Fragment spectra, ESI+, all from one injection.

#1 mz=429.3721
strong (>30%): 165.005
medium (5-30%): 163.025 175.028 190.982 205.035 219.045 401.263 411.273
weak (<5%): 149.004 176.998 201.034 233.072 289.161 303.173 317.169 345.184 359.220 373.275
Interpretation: Ion formula C29H49O2+; adduct and structure open. This scan alone may not settle the call. Some main peaks are unassigned, so the spectrum may be mixed. Elutes at 1206 s.

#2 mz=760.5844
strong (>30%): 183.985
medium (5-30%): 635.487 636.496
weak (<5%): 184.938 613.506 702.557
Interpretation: Tentative composition C42H83NO8P+. Some main peaks are unassigned, so the spectrum may be mixed. Elutes at 1301 s.

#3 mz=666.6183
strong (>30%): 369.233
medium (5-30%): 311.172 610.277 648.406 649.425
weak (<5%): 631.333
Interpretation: Tentative composition C45H80NO2+. This scan alone may not settle the call. Some main peaks are unassigned, so the spectrum may be mixed. Elutes at 1708 s.

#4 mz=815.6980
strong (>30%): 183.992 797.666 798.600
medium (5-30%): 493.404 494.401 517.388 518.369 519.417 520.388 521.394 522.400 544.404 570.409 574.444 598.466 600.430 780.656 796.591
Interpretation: Tentative composition C47H96N2O6P+. This scan alone may not settle the call. Confidence 0.83. Elutes at 1540 s.
Peak formulas, by exact mass: 183.992 = C7H5O4P+•; 519.417 = C29H60O5P+

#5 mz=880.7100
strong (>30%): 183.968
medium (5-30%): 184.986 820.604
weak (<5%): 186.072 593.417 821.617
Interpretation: Tentative composition C52H97NO7P+. What was isolated is the M+2 isotope of that ion. Elutes at 1440 s.

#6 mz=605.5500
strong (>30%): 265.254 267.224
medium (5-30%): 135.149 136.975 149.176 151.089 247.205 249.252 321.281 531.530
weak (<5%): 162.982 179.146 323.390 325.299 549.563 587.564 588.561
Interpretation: Tentative composition C39H73O4+. Elutes at 1111 s.

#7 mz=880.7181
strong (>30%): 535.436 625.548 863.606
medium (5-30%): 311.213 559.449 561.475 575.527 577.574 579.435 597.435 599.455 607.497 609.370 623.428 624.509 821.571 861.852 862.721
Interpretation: Tentative composition C52H99NO7P+. This scan alone may not settle the call. Elutes at 1589 s.

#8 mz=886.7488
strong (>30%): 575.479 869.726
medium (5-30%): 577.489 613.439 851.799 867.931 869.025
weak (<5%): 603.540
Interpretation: Tentative composition C55H100NO7+. This scan alone may not settle the call. Elutes at 1572 s.

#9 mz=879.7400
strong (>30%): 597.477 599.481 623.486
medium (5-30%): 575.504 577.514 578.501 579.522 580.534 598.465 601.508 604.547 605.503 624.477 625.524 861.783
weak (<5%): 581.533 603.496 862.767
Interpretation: Ion formula C55H100NaO6+; adduct and structure open. This scan alone may not settle the call. Some main peaks are unassigned, so the spectrum may be mixed. Elutes at 1657 s.

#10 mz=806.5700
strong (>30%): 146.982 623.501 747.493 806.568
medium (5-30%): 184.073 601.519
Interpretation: Probably PC 36:3, C44H82NO8P, as [M+Na]+. Confidence 0.84. Elutes at 1168 s.
Peak formulas, by exact mass: 146.982 = C2H5NaO4P+; 747.493 = C41H73NaO8P+ (C3H9N lost); 806.568 = C44H82NNaO8P+ precursor

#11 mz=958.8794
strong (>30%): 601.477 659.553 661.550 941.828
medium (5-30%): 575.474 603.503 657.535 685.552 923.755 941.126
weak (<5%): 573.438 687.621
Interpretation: Tentative composition C61H116NO6+. Some main peaks are unassigned, so the spectrum may be mixed. Elutes at 1736 s.

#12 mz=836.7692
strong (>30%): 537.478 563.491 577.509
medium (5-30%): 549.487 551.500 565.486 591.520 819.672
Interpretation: Ion formula C52H102NO6+; adduct and structure open. Elutes at 1663 s.

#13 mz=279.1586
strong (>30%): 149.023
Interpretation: Likely formula C16H22O4 ([M+H]+, ion C16H23O4+). This scan alone may not settle the call. Confidence 0.75. Elutes at 1413 s.
Peak formulas, by exact mass: 149.023 = C8H5O3+ (C8H18O lost)
Candidates for C16H22O4 [M+H]+, with the chance of each: Dibutyl phthalate, CCCCOC(=O)c1ccccc1C(=O)OCCCC: 0.25; Octyl hydrogen phthalate, CCCCCCCCOC(=O)c1ccccc1C(=O)O: 0.06; Diisobutyl phthalate, CC(C)COC(=O)c1ccccc1C(=O)OCC(C)C: 0.05; none of these: 0.64

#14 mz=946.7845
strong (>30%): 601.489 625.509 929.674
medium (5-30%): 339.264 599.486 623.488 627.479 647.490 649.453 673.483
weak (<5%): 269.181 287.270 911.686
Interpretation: Ion formula C61H104NO6+; adduct and structure open. Elutes at 1613 s.

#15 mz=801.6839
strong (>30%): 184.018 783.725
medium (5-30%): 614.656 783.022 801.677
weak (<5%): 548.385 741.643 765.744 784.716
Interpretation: Tentative composition C46H94N2O6P+. This scan alone may not settle the call. Elutes at 1492 s.

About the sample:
Instrument: LTQ Velos ETD
Run type: pooled QC
Method: LC-MS/MS lipidomics positive mode
Data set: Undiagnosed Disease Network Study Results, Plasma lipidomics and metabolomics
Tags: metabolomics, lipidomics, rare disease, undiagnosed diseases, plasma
